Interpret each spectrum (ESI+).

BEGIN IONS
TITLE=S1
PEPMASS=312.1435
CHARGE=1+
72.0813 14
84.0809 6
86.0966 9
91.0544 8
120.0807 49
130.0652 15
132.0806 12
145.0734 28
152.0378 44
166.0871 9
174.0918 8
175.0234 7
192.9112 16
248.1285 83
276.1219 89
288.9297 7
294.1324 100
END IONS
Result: Best ion formula, uncertain: C15H22NO6+. This scan alone may not settle the call. Observed at 0.8 min.

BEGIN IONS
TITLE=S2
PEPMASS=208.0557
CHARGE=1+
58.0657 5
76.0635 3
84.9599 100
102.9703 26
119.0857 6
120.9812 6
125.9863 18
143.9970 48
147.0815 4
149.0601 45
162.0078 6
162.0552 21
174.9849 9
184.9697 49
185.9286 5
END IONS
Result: Likely calcium adduct ion: CaC5H16N2O2S+. (p = 0.61). Observed at 1.3 min.

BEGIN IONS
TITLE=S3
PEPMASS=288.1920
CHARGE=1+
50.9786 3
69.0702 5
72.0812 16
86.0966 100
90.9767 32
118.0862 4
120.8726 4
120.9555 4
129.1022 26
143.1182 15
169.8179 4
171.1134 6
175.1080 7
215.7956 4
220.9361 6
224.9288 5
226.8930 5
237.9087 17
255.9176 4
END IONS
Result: Tentatively Ile-Gly-Val, CCC(C)C(N)C(=O)NCC(=O)NC(C(=O)O)C(C)C or a related isomer (C13H25N3O4, [M+H]+). Class: Polypeptides. (p = 0.53). Observed at 2.1 min.
Fragment ions: 175.1080: C7H15N2O3+; 171.1134: C8H15N2O2+; 143.1182: C7H15N2O+; 129.1022: C6H13N2O+; 118.0862: C5H12NO2+; 86.0966: C5H12N+; 72.0812: C4H10N+; 69.0702: C5H9+
Structure candidates for C13H25N3O4 [M+H]+, most likely first: Ile-Gly-Val, CCC(C)C(N)C(=O)NCC(=O)NC(C(=O)O)C(C)C (53%); Leu-Gly-Val, CC(C)CC(N)C(=O)NCC(=O)NC(C(=O)O)C(C)C (6%); none of these (41%)

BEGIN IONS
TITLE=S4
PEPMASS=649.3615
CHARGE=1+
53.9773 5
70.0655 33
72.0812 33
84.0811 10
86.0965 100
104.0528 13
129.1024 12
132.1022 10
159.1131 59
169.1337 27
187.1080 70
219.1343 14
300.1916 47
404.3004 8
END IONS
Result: By mass alone: 169.1337 C9H17N2O+, 159.1131 C7H15N2O2+, 132.1022 C6H14NO2+, 129.1024 C6H13N2O+, 86.0965 C5H12N+, 84.0811 C5H10N+, 72.0812 C4H10N+, 70.0655 C4H8N+. Possible markers: 86.0965 (leucine or isoleucine immonium), 70.0655 (proline immonium). Formula: undetermined. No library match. Observed at 3.5 min.

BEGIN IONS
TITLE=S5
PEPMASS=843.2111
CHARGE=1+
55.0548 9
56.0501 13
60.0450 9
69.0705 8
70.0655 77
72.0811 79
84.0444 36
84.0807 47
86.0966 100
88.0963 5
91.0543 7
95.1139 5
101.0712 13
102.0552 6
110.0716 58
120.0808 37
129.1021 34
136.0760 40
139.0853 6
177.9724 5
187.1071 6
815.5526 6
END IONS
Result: By mass alone: 136.0760 C8H10NO+, 129.1021 C6H13N2O+, 120.0808 C8H10N+, 110.0716 C5H8N3+, 102.0552 C4H8NO2+, 101.0712 C4H9N2O+, 91.0543 C7H7+, 86.0966 C5H12N+, 84.0807 C5H10N+, 84.0444 C4H6NO+, 72.0811 C4H10N+, 70.0655 C4H8N+, 69.0705 C5H9+, 60.0450 C2H6NO+, 56.0501 C3H6N+, 55.0548 C4H7+. Possible markers: 136.0760 (tyrosine immonium), 120.0808 (phenylalanine immonium), 110.0716 (histidine immonium). Formula: undetermined. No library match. Observed at 4.4 min.

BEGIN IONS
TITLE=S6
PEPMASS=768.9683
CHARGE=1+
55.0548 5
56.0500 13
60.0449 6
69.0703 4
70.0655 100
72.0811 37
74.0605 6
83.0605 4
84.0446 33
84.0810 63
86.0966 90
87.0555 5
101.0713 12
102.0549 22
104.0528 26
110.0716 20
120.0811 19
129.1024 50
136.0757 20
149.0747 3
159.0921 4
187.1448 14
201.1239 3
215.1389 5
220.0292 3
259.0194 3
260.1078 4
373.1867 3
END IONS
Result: By mass alone: 136.0757 C8H10NO+, 129.1024 C6H13N2O+, 120.0811 C8H10N+, 110.0716 C5H8N3+, 102.0549 C4H8NO2+, 101.0713 C4H9N2O+, 87.0555 C3H7N2O+, 86.0966 C5H12N+, 84.0810 C5H10N+, 84.0446 C4H6NO+, 74.0605 C3H8NO+, 72.0811 C4H10N+, 70.0655 C4H8N+, 60.0449 C2H6NO+, 56.0500 C3H6N+. Possible markers: 136.0757 (tyrosine immonium), 120.0811 (phenylalanine immonium), 110.0716 (histidine immonium). Formula: undetermined. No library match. Observed at 4.4 min.

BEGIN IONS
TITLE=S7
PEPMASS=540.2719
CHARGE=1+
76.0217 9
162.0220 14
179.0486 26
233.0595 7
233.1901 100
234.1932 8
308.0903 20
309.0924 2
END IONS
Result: Ion C26H42N3O7S+, likely [M+H]+ of C26H41N3O7S; structure open. (p = 0.70). Observed at 4.5 min.
Fragment ions: 308.0903: C10H18N3O6S+; 233.1901: C16H25O+; 162.0220: C5H8NO3S+; 76.0217: C2H6NS+

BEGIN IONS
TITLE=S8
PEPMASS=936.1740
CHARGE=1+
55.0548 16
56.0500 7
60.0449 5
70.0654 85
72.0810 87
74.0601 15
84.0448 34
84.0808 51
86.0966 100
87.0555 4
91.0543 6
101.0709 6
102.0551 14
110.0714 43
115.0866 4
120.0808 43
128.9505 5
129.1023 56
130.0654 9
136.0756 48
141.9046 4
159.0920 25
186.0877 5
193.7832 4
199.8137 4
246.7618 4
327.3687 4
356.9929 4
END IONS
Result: By mass alone: 159.0920 C10H11N2+, 136.0756 C8H10NO+, 130.0654 C9H8N+, 129.1023 C6H13N2O+, 120.0808 C8H10N+, 110.0714 C5H8N3+, 102.0551 C4H8NO2+, 101.0709 C4H9N2O+, 91.0543 C7H7+, 86.0966 C5H12N+, 84.0808 C5H10N+, 84.0448 C4H6NO+, 74.0601 C3H8NO+, 72.0810 C4H10N+, 70.0654 C4H8N+, 60.0449 C2H6NO+, 56.0500 C3H6N+, 55.0548 C4H7+. Possible markers: 159.0920 (tryptophan immonium), 136.0756 (tyrosine immonium), 120.0808 (phenylalanine immonium). Formula: undetermined. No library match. Observed at 4.5 min.

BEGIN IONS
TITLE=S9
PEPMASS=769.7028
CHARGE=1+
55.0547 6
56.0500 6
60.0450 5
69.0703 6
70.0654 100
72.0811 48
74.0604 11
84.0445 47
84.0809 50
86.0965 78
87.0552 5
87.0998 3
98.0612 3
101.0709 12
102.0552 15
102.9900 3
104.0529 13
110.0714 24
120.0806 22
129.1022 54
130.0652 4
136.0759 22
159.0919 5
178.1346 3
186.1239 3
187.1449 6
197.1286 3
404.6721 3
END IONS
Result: By mass alone: 136.0759 C8H10NO+, 129.1022 C6H13N2O+, 120.0806 C8H10N+, 110.0714 C5H8N3+, 102.0552 C4H8NO2+, 101.0709 C4H9N2O+, 86.0965 C5H12N+, 84.0809 C5H10N+, 84.0445 C4H6NO+, 74.0604 C3H8NO+, 72.0811 C4H10N+, 70.0654 C4H8N+, 69.0703 C5H9+, 60.0450 C2H6NO+, 56.0500 C3H6N+, 55.0547 C4H7+. Possible markers: 136.0759 (tyrosine immonium), 120.0806 (phenylalanine immonium), 110.0714 (histidine immonium). Formula: undetermined. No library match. Observed at 4.5 min.

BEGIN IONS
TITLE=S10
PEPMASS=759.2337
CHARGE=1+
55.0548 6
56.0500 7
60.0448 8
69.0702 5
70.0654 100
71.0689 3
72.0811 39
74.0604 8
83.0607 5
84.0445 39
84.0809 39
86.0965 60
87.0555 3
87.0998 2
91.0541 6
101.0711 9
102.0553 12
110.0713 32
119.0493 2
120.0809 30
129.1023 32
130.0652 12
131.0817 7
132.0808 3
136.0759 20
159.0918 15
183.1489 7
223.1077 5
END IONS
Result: By mass alone: 159.0918 C10H11N2+, 136.0759 C8H10NO+, 131.0817 C5H11N2O2+, 130.0652 C9H8N+, 129.1023 C6H13N2O+, 120.0809 C8H10N+, 110.0713 C5H8N3+, 102.0553 C4H8NO2+, 101.0711 C4H9N2O+, 91.0541 C7H7+, 86.0965 C5H12N+, 84.0809 C5H10N+, 84.0445 C4H6NO+, 83.0607 C4H7N2+, 74.0604 C3H8NO+, 72.0811 C4H10N+, 70.0654 C4H8N+, 69.0702 C5H9+, 60.0448 C2H6NO+, 56.0500 C3H6N+, 55.0548 C4H7+. Possible markers: 136.0759 (tyrosine immonium), 120.0809 (phenylalanine immonium), 110.0713 (histidine immonium). Formula candidates: C27H44N4O19P+ (score 0.39, explains 100%). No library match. Observed at 4.5 min.

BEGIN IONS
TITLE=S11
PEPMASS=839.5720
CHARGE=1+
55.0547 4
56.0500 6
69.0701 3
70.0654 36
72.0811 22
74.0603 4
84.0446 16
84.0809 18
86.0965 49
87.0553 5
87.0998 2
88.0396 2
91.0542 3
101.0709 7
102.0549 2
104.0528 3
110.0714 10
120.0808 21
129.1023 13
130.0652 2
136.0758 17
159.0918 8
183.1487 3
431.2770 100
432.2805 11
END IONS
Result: By mass alone: 159.0918 C10H11N2+, 136.0758 C8H10NO+, 129.1023 C6H13N2O+, 120.0808 C8H10N+, 110.0714 C5H8N3+, 101.0709 C4H9N2O+, 87.0553 C3H7N2O+, 86.0965 C5H12N+, 84.0809 C5H10N+, 84.0446 C4H6NO+, 72.0811 C4H10N+, 70.0654 C4H8N+, 56.0500 C3H6N+. Possible markers: 136.0758 (tyrosine immonium), 120.0808 (phenylalanine immonium), 86.0965 (leucine or isoleucine immonium). Formula: undetermined. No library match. Observed at 4.7 min.

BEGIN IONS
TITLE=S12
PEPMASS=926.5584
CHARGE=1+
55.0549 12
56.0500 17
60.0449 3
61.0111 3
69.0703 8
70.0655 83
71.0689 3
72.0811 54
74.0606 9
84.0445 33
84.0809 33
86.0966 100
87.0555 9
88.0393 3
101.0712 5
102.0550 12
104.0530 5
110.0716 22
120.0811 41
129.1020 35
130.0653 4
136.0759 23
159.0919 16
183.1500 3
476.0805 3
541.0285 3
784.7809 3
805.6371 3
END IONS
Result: By mass alone: 159.0919 C10H11N2+, 136.0759 C8H10NO+, 129.1020 C6H13N2O+, 120.0811 C8H10N+, 110.0716 C5H8N3+, 102.0550 C4H8NO2+, 101.0712 C4H9N2O+, 87.0555 C3H7N2O+, 86.0966 C5H12N+, 84.0809 C5H10N+, 84.0445 C4H6NO+, 74.0606 C3H8NO+, 72.0811 C4H10N+, 70.0655 C4H8N+, 69.0703 C5H9+, 56.0500 C3H6N+, 55.0549 C4H7+. Possible markers: 159.0919 (tryptophan immonium), 136.0759 (tyrosine immonium), 120.0811 (phenylalanine immonium). Formula: undetermined. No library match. Observed at 5.0 min.

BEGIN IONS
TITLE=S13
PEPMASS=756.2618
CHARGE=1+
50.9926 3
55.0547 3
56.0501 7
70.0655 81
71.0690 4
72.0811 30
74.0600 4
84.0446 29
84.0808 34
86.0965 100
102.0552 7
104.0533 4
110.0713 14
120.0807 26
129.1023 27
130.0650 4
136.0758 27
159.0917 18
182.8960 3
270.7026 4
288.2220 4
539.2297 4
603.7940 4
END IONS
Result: By mass alone: 159.0917 C10H11N2+, 136.0758 C8H10NO+, 129.1023 C6H13N2O+, 120.0807 C8H10N+, 110.0713 C5H8N3+, 102.0552 C4H8NO2+, 86.0965 C5H12N+, 84.0808 C5H10N+, 84.0446 C4H6NO+, 72.0811 C4H10N+, 70.0655 C4H8N+, 56.0501 C3H6N+. Possible markers: 159.0917 (tryptophan immonium), 136.0758 (tyrosine immonium), 120.0807 (phenylalanine immonium). Formula: undetermined. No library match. Observed at 5.0 min.

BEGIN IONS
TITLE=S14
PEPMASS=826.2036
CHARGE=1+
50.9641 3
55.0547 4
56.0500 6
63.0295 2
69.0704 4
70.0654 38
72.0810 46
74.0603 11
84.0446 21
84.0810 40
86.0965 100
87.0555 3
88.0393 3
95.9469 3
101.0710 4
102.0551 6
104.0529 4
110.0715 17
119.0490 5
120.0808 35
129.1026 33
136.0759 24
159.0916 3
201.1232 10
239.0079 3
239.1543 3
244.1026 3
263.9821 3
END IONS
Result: By mass alone: 136.0759 C8H10NO+, 129.1026 C6H13N2O+, 120.0808 C8H10N+, 110.0715 C5H8N3+, 102.0551 C4H8NO2+, 86.0965 C5H12N+, 84.0810 C5H10N+, 84.0446 C4H6NO+, 74.0603 C3H8NO+, 72.0810 C4H10N+, 70.0654 C4H8N+, 56.0500 C3H6N+. Possible markers: 136.0759 (tyrosine immonium), 120.0808 (phenylalanine immonium), 110.0715 (histidine immonium). Formula: undetermined. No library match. Observed at 5.1 min.

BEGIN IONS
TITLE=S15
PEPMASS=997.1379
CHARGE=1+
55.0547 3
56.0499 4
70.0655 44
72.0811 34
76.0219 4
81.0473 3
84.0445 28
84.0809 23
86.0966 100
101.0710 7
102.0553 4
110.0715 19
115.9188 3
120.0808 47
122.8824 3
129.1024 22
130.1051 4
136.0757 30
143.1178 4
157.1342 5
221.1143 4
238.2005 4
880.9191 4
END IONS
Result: By mass alone: 136.0757 C8H10NO+, 129.1024 C6H13N2O+, 120.0808 C8H10N+, 110.0715 C5H8N3+, 101.0710 C4H9N2O+, 86.0966 C5H12N+, 84.0809 C5H10N+, 84.0445 C4H6NO+, 72.0811 C4H10N+, 70.0655 C4H8N+. Possible markers: 136.0757 (tyrosine immonium), 120.0808 (phenylalanine immonium), 110.0715 (histidine immonium). Formula: undetermined. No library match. Observed at 5.6 min.

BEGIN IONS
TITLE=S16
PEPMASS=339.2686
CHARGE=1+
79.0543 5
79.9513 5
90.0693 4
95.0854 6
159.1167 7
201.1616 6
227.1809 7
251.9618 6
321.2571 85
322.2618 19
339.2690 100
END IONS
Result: Best ion formula, uncertain: C24H35O+. (p = 0.59). Observed at 5.7 min.
Fragment ions: 339.2690: precursor; 321.2571: C24H33+ loss of H2O; 159.1167: C12H15+; 95.0854: C7H11+; 79.0543: C6H7+
Structure candidates, most likely first: CC12CCC(O)CC1=CC(O)C1C2CCC2(C)C(C3=CCCC3)CCC12 as [M+H-H2O]+ (10%); C#CCC(C)C1CC=C2C3=C(CCC21C)C1(C)CCC(O)CC1CC3 as [M+H]+ (7%); C=CC(=CC)C1=CCC2C3CC=C4CC(O)CCC4(C)C3CCC12C as [M+H]+ (3%); none of these (80%)

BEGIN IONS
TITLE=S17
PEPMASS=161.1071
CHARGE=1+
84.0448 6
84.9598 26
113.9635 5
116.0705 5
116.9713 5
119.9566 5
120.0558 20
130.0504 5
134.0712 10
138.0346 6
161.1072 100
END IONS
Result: Best ion formula, uncertain: C10H13N2+. This scan alone may not settle the call. Observed at 5.8 min.

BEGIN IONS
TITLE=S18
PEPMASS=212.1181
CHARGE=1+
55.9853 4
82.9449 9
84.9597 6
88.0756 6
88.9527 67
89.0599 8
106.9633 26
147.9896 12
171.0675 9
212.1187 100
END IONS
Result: By mass alone: 89.0599 C4H9O2+. Formula: undetermined. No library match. Observed at 6.6 min.

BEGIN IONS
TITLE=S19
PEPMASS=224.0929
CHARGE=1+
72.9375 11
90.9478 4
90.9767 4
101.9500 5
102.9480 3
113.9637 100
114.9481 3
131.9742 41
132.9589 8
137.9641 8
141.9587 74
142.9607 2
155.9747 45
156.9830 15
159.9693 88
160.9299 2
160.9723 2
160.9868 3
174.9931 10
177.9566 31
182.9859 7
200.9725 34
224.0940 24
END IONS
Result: Likely inorganic or metal-containing ion. (p = 0.80). Observed at 6.6 min.
